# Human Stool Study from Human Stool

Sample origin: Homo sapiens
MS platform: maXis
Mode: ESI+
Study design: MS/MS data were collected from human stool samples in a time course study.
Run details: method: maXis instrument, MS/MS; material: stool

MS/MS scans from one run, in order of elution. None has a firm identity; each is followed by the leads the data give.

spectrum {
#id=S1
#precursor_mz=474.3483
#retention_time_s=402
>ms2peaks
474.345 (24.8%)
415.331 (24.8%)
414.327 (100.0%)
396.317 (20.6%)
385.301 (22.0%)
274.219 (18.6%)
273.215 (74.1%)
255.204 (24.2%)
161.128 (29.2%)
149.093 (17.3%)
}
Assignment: Precursor loses C2H4O2 to 414.327.

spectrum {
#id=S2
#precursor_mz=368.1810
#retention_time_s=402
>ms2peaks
368.178 (31.2%)
322.177 (44.6%) = C21H24NO2+ (CH2O2 lost)
308.161 (52.6%) = C20H22NO2+ (C2H4O2 lost)
262.153 (28.1%)
262.039 (40.7%)
135.111 (22.0%)
133.097 (28.1%)
132.008 (100.0%)
131.081 (26.5%)
131.012 (21.4%)
}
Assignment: Tentative composition C22H26NO4+. This scan alone may not settle the call. Estimated probability 0.74.

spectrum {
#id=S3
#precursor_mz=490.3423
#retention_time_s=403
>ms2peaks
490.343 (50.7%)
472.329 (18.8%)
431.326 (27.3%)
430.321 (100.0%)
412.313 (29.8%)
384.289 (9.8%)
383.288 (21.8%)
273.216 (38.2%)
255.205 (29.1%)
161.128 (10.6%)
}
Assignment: Precursor loses H2O to 472.329, C2H4O2 to 430.321.

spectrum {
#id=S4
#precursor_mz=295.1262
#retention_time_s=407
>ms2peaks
173.056 (21.2%) = C6H9N2O4+ (C8H10O lost)
171.076 (7.5%) = C7H11N2O3+ (C7H8O2 lost)
149.056 (19.0%) = C4H9N2O4+ (C10H10O lost)
148.079 (10.0%)
147.078 (24.8%) = C5H11N2O3+ (C9H8O2 lost)
122.068 (15.2%)
121.062 (88.0%) = C3H9N2O3+ (C11H10O2 lost)
108.049 (18.0%)
107.047 (100.0%) = C7H7O+ (C7H12N2O4 lost)
103.052 (25.3%) = C3H7N2O2+ (C11H12O3 lost)
}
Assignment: Tentative composition C14H19N2O5+. Estimated probability 0.65.

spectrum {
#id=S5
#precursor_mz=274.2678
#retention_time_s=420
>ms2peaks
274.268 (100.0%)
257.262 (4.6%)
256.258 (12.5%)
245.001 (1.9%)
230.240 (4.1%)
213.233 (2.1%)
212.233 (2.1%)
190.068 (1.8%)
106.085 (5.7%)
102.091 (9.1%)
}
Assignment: Precursor loses H2O to 256.258.

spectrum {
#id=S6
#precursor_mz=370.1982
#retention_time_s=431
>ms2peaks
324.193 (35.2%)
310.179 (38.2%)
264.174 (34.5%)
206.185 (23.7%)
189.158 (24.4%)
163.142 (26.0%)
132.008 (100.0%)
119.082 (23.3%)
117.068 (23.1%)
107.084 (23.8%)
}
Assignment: Precursor loses CH2O2 to 324.193, C2H4O2 to 310.179. Small ions: 163.142 C7H19N2O2+.

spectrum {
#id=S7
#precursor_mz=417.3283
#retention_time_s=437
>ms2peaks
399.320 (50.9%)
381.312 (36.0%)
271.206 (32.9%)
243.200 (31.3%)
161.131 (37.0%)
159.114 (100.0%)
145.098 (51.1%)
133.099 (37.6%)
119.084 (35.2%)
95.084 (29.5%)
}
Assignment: Tentative formulas, best first: C22H45N2O5+, score 0.23. Precursor loses H2O to 399.320.

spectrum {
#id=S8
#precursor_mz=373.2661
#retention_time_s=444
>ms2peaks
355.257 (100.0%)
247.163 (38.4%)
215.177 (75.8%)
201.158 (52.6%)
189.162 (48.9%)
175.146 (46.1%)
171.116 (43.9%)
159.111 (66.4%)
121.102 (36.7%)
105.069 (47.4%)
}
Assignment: Precursor loses H2O to 355.257.

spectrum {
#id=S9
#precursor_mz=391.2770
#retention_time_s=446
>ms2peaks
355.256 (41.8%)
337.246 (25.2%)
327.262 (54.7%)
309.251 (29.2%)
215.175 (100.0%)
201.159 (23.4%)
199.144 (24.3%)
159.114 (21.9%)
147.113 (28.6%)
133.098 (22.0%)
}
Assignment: Tentative formulas, best first: C19H39N2O6+, score 0.32. Precursor loses 2 H2O to 355.256, 3 H2O to 337.246, CH2O2 + H2O to 327.262.

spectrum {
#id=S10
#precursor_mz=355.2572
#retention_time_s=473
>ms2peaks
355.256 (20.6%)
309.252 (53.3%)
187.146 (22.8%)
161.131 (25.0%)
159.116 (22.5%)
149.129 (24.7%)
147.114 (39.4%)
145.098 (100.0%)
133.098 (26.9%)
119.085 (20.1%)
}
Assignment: Tentative formulas, best first: C19H35N2O4+, score 0.72. The first would be C19H34N2O4 as [M+H]+. Under C19H35N2O4+: main product ions: 309.252 C18H33N2O2+, 187.146 C9H19N2O2+, 159.116 C12H15+, 149.129 C6H17N2O2+, 147.114 C6H15N2O2+, 145.098 C6H13N2O2+, 133.098 C5H13N2O2+, 119.085 C9H11+. Precursor loses CH2O2 to 309.252.

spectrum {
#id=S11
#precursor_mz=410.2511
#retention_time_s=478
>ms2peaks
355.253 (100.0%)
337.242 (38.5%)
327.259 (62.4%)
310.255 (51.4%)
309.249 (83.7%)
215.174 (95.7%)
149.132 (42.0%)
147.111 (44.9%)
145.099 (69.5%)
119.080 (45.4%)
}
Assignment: Small ions: 147.111 C6H15N2O2+, 119.080 C4H11N2O2+.

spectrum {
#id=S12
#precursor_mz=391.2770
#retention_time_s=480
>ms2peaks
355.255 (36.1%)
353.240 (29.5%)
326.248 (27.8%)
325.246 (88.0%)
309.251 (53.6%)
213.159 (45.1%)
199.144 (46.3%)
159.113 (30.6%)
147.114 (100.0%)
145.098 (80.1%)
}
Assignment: Precursor loses 2 H2O to 355.255.

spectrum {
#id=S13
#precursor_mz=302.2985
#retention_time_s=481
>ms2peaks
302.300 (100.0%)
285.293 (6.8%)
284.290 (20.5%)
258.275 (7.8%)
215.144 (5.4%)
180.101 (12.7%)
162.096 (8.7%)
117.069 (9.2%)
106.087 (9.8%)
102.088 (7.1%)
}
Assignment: Precursor loses H2O to 284.290.

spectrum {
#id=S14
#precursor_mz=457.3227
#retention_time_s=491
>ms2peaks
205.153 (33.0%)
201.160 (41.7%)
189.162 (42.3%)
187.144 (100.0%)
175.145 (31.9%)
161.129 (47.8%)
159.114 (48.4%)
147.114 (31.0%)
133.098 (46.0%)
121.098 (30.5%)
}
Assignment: Tentative formulas, best first: C23H45N4O3S+, score 0.12.

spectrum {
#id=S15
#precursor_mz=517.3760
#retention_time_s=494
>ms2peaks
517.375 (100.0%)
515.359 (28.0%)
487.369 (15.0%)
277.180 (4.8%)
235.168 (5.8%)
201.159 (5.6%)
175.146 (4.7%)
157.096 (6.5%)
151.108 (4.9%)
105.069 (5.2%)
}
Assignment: Precursor loses CH2O to 487.369.

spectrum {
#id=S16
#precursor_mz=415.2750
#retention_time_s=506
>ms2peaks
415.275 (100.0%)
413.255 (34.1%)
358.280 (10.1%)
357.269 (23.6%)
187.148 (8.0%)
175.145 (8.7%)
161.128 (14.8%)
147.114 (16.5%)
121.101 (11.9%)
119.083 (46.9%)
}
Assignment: Tentative composition C24H38NaO4+. The selected precursor is its M+2 isotope peak. Estimated probability 0.56.

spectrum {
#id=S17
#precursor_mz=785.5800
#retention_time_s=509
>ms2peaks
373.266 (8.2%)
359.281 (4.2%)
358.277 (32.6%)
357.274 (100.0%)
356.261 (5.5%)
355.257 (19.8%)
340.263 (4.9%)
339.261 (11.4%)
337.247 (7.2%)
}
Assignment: Tentative composition C48H79O8+. The selected precursor is its M+2 isotope peak.

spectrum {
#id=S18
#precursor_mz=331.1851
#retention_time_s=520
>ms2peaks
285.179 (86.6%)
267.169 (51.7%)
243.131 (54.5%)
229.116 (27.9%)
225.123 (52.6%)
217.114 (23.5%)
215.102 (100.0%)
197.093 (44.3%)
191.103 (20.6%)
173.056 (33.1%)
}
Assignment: Tentative formulas, best first: C15H27N2O6+, score 0.73. The first would be C15H26N2O6 as [M+H]+. Under C15H27N2O6+: main product ions: 285.179 C14H25N2O4+, 267.169 C14H23N2O3+, 243.131 C11H19N2O4+, 229.116 C10H17N2O4+, 225.123 C11H17N2O3+, 215.102 C9H15N2O4+, 197.093 C9H13N2O3+, 191.103 C7H15N2O4+, 173.056 C6H9N2O4+. Precursor loses CH2O2 to 285.179, CH2O2 + H2O to 267.169.

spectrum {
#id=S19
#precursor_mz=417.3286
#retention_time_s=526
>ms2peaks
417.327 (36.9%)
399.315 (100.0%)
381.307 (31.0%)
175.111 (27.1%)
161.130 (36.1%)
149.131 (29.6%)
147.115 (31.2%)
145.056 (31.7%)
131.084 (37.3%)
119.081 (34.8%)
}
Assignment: Precursor loses H2O to 399.315, 2 H2O to 381.307.

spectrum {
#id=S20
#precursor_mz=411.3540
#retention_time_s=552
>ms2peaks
271.242 (12.1%)
203.140 (18.8%) = C9H19N2O3+
189.123 (100.0%) = C8H17N2O3+
175.110 (32.4%) = C7H15N2O3+
174.102 (9.8%)
161.094 (11.5%) = C6H13N2O3+
150.096 (16.7%)
149.093 (65.3%) = C5H13N2O3+
133.099 (12.6%) = C10H13+
121.097 (10.3%) = C4H13N2O2+
}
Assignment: Tentatively the lipid FA 18:1 amide of lysine (C24H46N2O3, [M+H]+). This scan alone may not settle the call. Estimated probability 0.68.

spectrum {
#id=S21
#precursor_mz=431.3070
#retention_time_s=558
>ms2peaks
397.310 (27.0%)
280.257 (28.1%)
251.236 (25.5%) = C17H31O+ (C5H12N2O5 lost)
163.069 (22.4%)
159.112 (24.3%) = C7H15N2O2+
149.094 (23.8%) = C5H13N2O3+
146.062 (24.9%)
145.057 (100.0%)
116.032 (22.4%) = C4H6NO3+
106.048 (27.6%)
}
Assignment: Likely formula C22H42N2O6 ([M+H]+, ion C22H43N2O6+). Likely class: Carboxylic acids and derivatives. This scan alone may not settle the call. Estimated probability 0.85.
Candidates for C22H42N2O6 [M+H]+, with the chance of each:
0.24 N-3-hydroxy-13-methyl-hexadecanoyl glycyl-serine, CC(C)CCCCCCCCCCCC(O)CC(=O)NCC(=O)NC(CO)C(=O)O
0.04 CCCCCCCCCCCCCCC(O)CC(=O)NCC(=O)NC(CO)C(=O)O (in silico)
0.72 other

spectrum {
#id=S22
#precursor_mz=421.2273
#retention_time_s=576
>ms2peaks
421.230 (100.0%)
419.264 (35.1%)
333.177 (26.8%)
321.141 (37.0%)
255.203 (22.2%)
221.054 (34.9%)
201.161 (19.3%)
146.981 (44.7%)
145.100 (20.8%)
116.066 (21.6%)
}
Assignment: Tentative composition C18H39NaO7P+. This scan alone may not settle the call.

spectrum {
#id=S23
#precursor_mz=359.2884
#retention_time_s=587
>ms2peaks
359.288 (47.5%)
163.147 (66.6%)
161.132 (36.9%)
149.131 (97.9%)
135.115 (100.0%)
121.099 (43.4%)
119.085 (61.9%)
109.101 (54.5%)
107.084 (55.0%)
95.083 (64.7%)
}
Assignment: Tentative formulas, best first: C19H39N2O4+, score 0.39.

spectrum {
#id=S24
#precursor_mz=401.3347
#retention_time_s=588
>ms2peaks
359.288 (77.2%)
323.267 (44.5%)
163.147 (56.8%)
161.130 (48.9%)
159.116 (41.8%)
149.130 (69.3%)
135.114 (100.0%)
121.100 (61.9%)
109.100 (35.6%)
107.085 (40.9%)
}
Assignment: Tentative formulas, best first: C22H45N2O4+, score 0.17. Precursor loses C3H6 to 359.288.

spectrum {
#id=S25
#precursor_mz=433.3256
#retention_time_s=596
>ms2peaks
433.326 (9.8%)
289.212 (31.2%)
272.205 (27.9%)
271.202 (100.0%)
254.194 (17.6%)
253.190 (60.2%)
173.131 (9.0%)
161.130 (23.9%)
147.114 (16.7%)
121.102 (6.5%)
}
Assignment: Tentative composition C27H45O4+. This scan alone may not settle the call. Some main peaks are unassigned, so the spectrum may be mixed.

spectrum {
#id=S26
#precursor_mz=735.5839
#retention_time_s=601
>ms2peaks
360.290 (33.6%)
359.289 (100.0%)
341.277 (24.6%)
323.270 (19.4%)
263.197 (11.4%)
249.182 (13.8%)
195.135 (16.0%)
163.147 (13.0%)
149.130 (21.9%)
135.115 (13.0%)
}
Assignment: Tentative composition C48H79O5+. This scan alone may not settle the call. Some main peaks are unassigned, so the spectrum may be mixed.

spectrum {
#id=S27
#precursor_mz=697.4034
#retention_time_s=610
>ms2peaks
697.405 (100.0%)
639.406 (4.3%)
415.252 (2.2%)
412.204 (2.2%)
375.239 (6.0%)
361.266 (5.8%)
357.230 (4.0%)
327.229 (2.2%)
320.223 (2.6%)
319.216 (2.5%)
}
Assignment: Unknown.

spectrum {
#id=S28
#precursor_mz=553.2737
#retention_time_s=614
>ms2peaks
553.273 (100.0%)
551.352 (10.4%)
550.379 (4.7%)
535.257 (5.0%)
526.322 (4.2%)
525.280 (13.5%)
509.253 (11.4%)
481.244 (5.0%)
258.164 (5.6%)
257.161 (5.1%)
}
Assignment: Precursor loses CO to 525.280.

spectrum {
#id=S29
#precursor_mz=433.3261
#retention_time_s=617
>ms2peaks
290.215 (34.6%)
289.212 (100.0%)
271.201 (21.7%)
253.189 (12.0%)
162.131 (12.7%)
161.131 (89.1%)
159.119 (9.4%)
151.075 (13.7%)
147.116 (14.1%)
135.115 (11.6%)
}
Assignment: Tentative composition C27H45O4+. This scan alone may not settle the call. Some main peaks are unassigned, so the spectrum may be mixed.

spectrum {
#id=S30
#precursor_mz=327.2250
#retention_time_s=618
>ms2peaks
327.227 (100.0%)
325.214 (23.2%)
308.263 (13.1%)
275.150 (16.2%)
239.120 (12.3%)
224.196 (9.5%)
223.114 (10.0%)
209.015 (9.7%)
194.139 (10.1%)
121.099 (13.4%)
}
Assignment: Tentative composition C20H32NaO2+. This scan alone may not settle the call.
